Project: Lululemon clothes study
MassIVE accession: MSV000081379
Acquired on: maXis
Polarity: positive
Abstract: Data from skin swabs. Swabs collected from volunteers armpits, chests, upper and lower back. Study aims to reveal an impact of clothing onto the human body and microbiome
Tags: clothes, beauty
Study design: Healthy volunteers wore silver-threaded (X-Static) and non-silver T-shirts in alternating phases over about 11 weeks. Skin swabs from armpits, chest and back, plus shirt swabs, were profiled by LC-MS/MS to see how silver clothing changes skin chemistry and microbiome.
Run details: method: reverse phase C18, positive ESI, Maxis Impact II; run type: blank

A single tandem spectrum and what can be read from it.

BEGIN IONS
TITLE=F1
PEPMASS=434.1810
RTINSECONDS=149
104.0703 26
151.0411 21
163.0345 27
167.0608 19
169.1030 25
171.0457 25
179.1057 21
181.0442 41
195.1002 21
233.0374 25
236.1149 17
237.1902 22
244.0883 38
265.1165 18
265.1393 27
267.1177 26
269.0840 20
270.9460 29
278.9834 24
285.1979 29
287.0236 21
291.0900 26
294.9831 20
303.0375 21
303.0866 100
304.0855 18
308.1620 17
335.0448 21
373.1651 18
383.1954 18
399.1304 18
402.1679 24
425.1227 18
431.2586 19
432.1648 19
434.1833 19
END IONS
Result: Small ions: 104.0703 C4H10NO2+. Formula: undetermined. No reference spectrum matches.
